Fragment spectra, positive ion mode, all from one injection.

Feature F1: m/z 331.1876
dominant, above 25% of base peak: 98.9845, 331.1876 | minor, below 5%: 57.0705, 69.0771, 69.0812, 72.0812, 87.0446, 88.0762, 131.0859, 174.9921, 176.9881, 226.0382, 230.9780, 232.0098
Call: Ion formula probably C18H28NaO4+. Confidence 0.78. CE 27.5.

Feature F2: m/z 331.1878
dominant, above 25% of base peak: 98.9845, 331.1876 [precursor] | minor, below 5%: 57.0706, 64.0519, 72.0816, 87.0445, 88.0762, 95.0494, 101.0602, 156.1754, 174.9924, 176.9892, 268.3000, 313.1781 [C18H26NaO3+ (loss of H2O)]
Call: Ion formula probably C18H28NaO4+. Confidence 0.78. CE 27.5.

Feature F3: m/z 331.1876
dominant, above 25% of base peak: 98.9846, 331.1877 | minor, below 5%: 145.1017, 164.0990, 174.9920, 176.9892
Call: Ion formula probably C18H28NaO4+. Confidence 0.78. CE 27.5.

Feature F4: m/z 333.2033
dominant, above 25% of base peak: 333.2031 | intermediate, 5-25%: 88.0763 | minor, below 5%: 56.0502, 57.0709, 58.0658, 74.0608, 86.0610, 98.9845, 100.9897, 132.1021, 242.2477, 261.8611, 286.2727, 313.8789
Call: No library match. No formula scored well. Low-mass fragments fit 132.1021 C6H14NO2+, 88.0763 C4H10NO+, 74.0608 C3H8NO+, 58.0658 C3H8N+, 56.0502 C3H6N+. CE 27.5.

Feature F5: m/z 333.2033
dominant, above 25% of base peak: 333.2032 [precursor] | intermediate, 5-25%: 315.1932 [C18H28NaO3+ (loss of H2O)] | minor, below 5%: 69.9650, 69.9689, 79.0549 [C6H7+], 88.0760, 93.0705 [C7H9+], 95.0861 [C7H11+], 98.9846, 132.1021, 242.2472, 247.1304 [C13H20NaO3+ (loss of C5H10O)], 264.1319, 286.2733
Call: Ion formula probably C18H30NaO4+. The call may need more than this one scan. Confidence 0.53. CE 27.5.

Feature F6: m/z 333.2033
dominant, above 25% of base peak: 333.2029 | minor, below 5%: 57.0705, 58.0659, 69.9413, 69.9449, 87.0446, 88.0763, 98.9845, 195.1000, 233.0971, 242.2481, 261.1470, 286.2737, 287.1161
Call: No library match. No formula scored well. Low-mass fragments fit 88.0763 C4H10NO+, 87.0446 C4H7O2+, 57.0705 C4H9+. CE 27.5.

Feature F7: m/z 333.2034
dominant, above 25% of base peak: 333.2030 [precursor] | minor, below 5%: 80.9482, 88.0762, 98.9846, 100.9890, 176.9898, 235.1304 [C12H20NaO3+ (loss of C6H10O)], 242.2483, 251.1240
Call: Ion formula probably C18H30NaO4+. Confidence 0.53. CE 27.5.

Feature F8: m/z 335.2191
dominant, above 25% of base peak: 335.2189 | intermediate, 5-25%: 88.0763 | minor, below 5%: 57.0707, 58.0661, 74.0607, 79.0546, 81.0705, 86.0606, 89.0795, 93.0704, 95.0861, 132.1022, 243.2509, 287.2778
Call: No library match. No formula scored well. Low-mass fragments fit 132.1022 C6H14NO2+, 95.0861 C7H11+, 93.0704 C7H9+, 88.0763 C4H10NO+, 86.0606 C4H8NO+, 81.0705 C6H9+, 79.0546 C6H7+, 74.0607 C3H8NO+. CE 27.5.

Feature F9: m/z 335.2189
dominant, above 25% of base peak: 335.2194 [precursor] | intermediate, 5-25%: 67.0550 [C5H7+], 79.0549 [C6H7+], 81.0705 [C6H9+], 93.0704 [C7H9+], 95.0859 [C7H11+], 107.0859 [C8H11+], 109.1016 [C8H13+] | minor, below 5%: 55.0551 [C4H7+], 57.0343 [C3H5O+], 69.0708 [C5H9+], 91.0549 [C7H7+], 105.0703 [C8H9+], 121.1015 [C9H13+]
Call: C18H32NaO4+; most likely C18H32O4 as [M+Na]+. No structure assigned. Confidence 0.76. CE 27.5.

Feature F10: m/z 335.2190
dominant, above 25% of base peak: 335.2191 [precursor] | intermediate, 5-25%: 67.0550 [C5H7+], 81.0705 [C6H9+], 93.0703 [C7H9+], 95.0858 [C7H11+] | minor, below 5%: 55.0551 [C4H7+], 57.0342 [C3H5O+], 69.0705 [C5H9+], 79.0548 [C6H7+], 91.0547 [C7H7+], 105.0704 [C8H9+], 107.0857 [C8H11+], 109.1014 [C8H13+], 121.1012 [C9H13+]
Call: C18H32NaO4+; most likely C18H32O4 as [M+Na]+. No structure assigned. Confidence 0.76. CE 27.5.

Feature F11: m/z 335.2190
dominant, above 25% of base peak: 335.2190 [precursor] | intermediate, 5-25%: 67.0550 [C5H7+], 81.0705 [C6H9+] | minor, below 5%: 55.0550 [C4H7+], 57.0342 [C3H5O+], 69.0706 [C5H9+], 79.0549 [C6H7+], 91.0548 [C7H7+], 93.0704 [C7H9+], 95.0860 [C7H11+], 107.0858 [C8H11+], 109.1018 [C8H13+], 119.0856 [C9H11+], 121.1012 [C9H13+]
Call: C18H32NaO4+; most likely C18H32O4 as [M+Na]+. No structure assigned. Confidence 0.76. CE 27.5.

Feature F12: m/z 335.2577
dominant, above 25% of base peak: 55.0551 [C4H7+], 57.0343 [C3H5O+], 67.0550 [C5H7+], 69.0705 [C5H9+], 79.0548 [C6H7+], 81.0705 [C6H9+], 91.0547 [C7H7+], 93.0703 [C7H9+], 95.0860 [C7H11+], 109.1014 [C8H13+], 335.2574 [precursor] | intermediate, 5-25%: 105.0702 [C8H9+], 107.0858 [C8H11+], 121.1012 [C9H13+]
Call: A weak lead: MG 18:3, C21H36O4, [M+H-H2O]+. Confidence 0.60. CE 27.5.

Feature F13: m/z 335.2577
dominant, above 25% of base peak: 55.0550 [C4H7+], 57.0343 [C3H5O+], 67.0549 [C5H7+], 79.0548 [C6H7+], 81.0704 [C6H9+], 91.0547 [C7H7+], 93.0703 [C7H9+], 95.0859 [C7H11+], 107.0858 [C8H11+], 109.1013 [C8H13+], 335.2576 [precursor] | intermediate, 5-25%: 69.0706 [C5H9+], 105.0701 [C8H9+], 121.1013 [C9H13+]
Call: A weak lead: MG 18:3, C21H36O4, [M+H-H2O]+. Confidence 0.60. CE 27.5.

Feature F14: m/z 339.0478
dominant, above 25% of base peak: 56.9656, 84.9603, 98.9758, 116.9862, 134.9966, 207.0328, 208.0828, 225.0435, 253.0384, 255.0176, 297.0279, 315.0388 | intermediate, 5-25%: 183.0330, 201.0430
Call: Likely calcium adduct ion: CaC9H17NO10+. Confidence 0.61. CE 27.5.

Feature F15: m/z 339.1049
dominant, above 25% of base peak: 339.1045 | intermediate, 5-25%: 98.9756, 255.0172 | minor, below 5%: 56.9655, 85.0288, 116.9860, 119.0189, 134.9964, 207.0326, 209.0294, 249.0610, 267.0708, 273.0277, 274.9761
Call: Ion formula probably C14H20NaO8+. CE 27.5.

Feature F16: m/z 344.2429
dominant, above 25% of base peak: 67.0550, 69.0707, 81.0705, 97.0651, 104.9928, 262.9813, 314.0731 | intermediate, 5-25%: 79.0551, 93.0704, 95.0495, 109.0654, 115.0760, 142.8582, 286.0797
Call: The ion is C18H34NO5+. CE 27.5.

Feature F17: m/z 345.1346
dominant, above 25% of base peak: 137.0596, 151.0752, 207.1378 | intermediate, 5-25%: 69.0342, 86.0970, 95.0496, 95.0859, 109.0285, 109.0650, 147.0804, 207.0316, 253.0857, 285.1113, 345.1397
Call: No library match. Ranked ion formulas (unconfirmed): C19H21O6+ 0.71. The first would be C19H20O6 as [M+H]+. Under C19H21O6+: fragment formulas: 253.0857 C16H13O3+, 151.0752 C9H11O2+, 147.0804 C10H11O+, 137.0596 C8H9O2+, 109.0650 C7H9O+, 109.0285 C6H5O2+, 95.0859 C7H11+, 95.0496 C6H7O+, 69.0342 C4H5O+. CE 27.5.

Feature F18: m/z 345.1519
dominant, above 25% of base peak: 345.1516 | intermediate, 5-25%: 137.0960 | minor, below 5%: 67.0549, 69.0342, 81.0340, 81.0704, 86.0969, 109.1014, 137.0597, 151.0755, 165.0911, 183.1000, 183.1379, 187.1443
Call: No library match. No formula scored well. Losses from the precursor: C6H10O5 to 183.1000. Low-mass fragments fit 137.0960 C9H13O+, 109.1014 C8H13+, 86.0969 C5H12N+, 81.0704 C6H9+, 81.0340 C5H5O+, 69.0342 C4H5O+, 67.0549 C5H7+. CE 27.5.

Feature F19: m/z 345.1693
dominant, above 25% of base peak: 137.0596 [C8H9O2+], 163.0754 [C10H11O2+], 177.0909 [C11H13O2+] | intermediate, 5-25%: 91.0547 [C7H7+], 93.0704 [C7H9+], 103.0545 [C8H7+], 117.0703 [C9H9+], 122.0365, 131.0493 [C9H7O+], 151.0754 [C9H11O2+], 175.0753 [C11H11O2+], 195.1016 [C11H15O3+], 299.0909, 299.1270 [C18H19O4+ (loss of C2H6O)]
Call: C20H25O5+; most likely C20H24O5 as [M+H]+. No structure assigned. Confidence 0.89. CE 27.5.

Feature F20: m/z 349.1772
dominant, above 25% of base peak: 56.9656, 79.0548 [C6H7+], 81.0705 [C6H9+], 243.0904, 331.1580 | intermediate, 5-25%: 57.0344 [C3H5O+], 67.0547 [C5H7+], 91.0548 [C7H7+], 93.0704 [C7H9+], 107.0852 [C8H11+], 133.1008 [C10H13+], 145.1006 [C11H13+], 257.1899 [C18H25O+ (loss of H5KO3)], 261.1006
Call: Ion formula probably C18H30KO4+. The call may need more than this one scan. Confidence 0.75. CE 27.5.

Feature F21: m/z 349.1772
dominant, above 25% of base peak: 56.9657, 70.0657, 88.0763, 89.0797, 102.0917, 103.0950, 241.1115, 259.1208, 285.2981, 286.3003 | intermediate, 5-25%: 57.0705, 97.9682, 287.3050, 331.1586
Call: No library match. No formula scored well. Low-mass fragments fit 102.0917 C5H12NO+, 88.0763 C4H10NO+, 70.0657 C4H8N+, 57.0705 C4H9+. CE 27.5.

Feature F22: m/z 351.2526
dominant, above 25% of base peak: 67.0550 [C5H7+], 79.0548 [C6H7+], 81.0705 [C6H9+], 91.0547 [C7H7+], 93.0703 [C7H9+], 105.0702 [C8H9+], 107.0858 [C8H11+], 119.0856 [C9H11+], 121.1013 [C9H13+], 133.1012 [C10H13+], 135.1168 [C10H15+], 147.1167 [C11H15+], 259.2055 [C18H27O+ (loss of C3H8O3)], 351.2524 [precursor]
Call: C21H35O4+; most likely C21H34O4 as [M+H]+. No structure assigned. Confidence 0.93. CE 27.5.

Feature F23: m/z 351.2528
dominant, above 25% of base peak: 67.0550 [C5H7+], 79.0549 [C6H7+], 81.0705 [C6H9+], 91.0547 [C7H7+], 93.0704 [C7H9+], 105.0702 [C8H9+], 107.0859 [C8H11+], 119.0857 [C9H11+], 133.1012 [C10H13+], 135.1169 [C10H15+], 147.1167 [C11H15+], 161.1325 [C12H17+], 259.2056 [C18H27O+ (loss of C3H8O3)], 351.2527 [precursor]
Call: C21H35O4+; most likely C21H34O4 as [M+H]+. No structure assigned. Confidence 0.93. CE 27.5.

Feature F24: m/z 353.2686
dominant, above 25% of base peak: 67.0550 [C5H7+], 79.0549 [C6H7+], 81.0705 [C6H9+], 91.0547 [C7H7+], 93.0704 [C7H9+], 95.0860 [C7H11+], 105.0703 [C8H9+], 107.0859 [C8H11+], 109.1015 [C8H13+], 121.1013 [C9H13+], 135.1169 [C10H15+], 149.1325 [C11H17+], 243.2107 [C18H27+], 261.2213 [C18H29O+ (loss of C3H8O3)]
Call: A weak lead: MG 18:3, C21H36O4, [M+H]+. Confidence 0.57. CE 27.5.

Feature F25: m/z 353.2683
dominant, above 25% of base peak: 67.0550 [C5H7+], 79.0548 [C6H7+], 81.0705 [C6H9+], 93.0703 [C7H9+], 95.0859 [C7H11+], 107.0858 [C8H11+], 109.1014 [C8H13+], 121.1013 [C9H13+], 135.1167 [C10H15+], 261.2210 [C18H29O+ (loss of C3H8O3)] | intermediate, 5-25%: 91.0546 [C7H7+], 123.1169 [C9H15+], 131.0855 [C10H11+], 353.2680 [precursor]
Call: A weak lead: MG 18:3, C21H36O4, [M+H]+. Confidence 0.57. CE 27.5.

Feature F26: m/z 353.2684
dominant, above 25% of base peak: 67.0550 [C5H7+], 79.0549 [C6H7+], 81.0705 [C6H9+], 91.0547 [C7H7+], 93.0704 [C7H9+], 95.0860 [C7H11+], 107.0858 [C8H11+], 109.1015 [C8H13+], 121.1014 [C9H13+], 135.1168 [C10H15+], 261.2211 [C18H29O+ (loss of C3H8O3)] | intermediate, 5-25%: 123.1169 [C9H15+], 131.0855 [C10H11+], 353.2702 [precursor]
Call: A weak lead: MG 18:3, C21H36O4, [M+H]+. Confidence 0.57. CE 27.5.

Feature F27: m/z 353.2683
dominant, above 25% of base peak: 67.0550 [C5H7+], 79.0548 [C6H7+], 81.0704 [C6H9+], 93.0703 [C7H9+], 95.0859 [C7H11+], 107.0857 [C8H11+], 109.1014 [C8H13+], 121.1012 [C9H13+], 135.1167 [C10H15+], 261.2209 [C18H29O+ (loss of C3H8O3)] | intermediate, 5-25%: 91.0547 [C7H7+], 123.1170 [C9H15+], 149.1322 [C11H17+], 353.2682 [precursor]
Call: A weak lead: MG 18:3, C21H36O4, [M+H]+. Confidence 0.57. CE 27.5.

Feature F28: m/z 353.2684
dominant, above 25% of base peak: 67.0550 [C5H7+], 79.0549 [C6H7+], 81.0705 [C6H9+], 93.0704 [C7H9+], 95.0860 [C7H11+], 107.0859 [C8H11+], 109.1015 [C8H13+], 121.1014 [C9H13+], 135.1168 [C10H15+], 261.2211 [C18H29O+ (loss of C3H8O3)] | intermediate, 5-25%: 123.1169 [C9H15+], 149.1325 [C11H17+], 243.2106 [C18H27+], 353.2676 [precursor]
Call: A weak lead: MG 18:3, C21H36O4, [M+H]+. Confidence 0.57. CE 27.5.

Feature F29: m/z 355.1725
dominant, above 25% of base peak: 355.1722 [precursor] | minor, below 5%: 137.0598 [C8H9O2+], 201.0370 [C6H10NaO6+], 201.0544, 203.0525 [C6H12NaO6+], 210.1481
Call: C16H28NaO7+; most likely C16H28O7 as [M+Na]+. No structure assigned. Confidence 0.79. CE 27.5.
Possible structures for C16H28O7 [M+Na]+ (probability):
C=CC(C)(CCC=C(C)CO)OC1OC(CO)C(O)C(O)C1O 25%
C=CC(C)(O)CC=CC(C)(C)OC1OC(CO)C(O)C(O)C1O 7%
C=CC(C)(CCC(O)C(=C)C)OC1OC(CO)C(O)C(O)C1O 5%
none of these 63%

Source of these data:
Organism listed for the study: Stachyurus yunnanensis
Acquired on: Q Exactive
Data set: Reference metabolome of Stachyurus yunnanensis, several tissues, redundant spectra removed
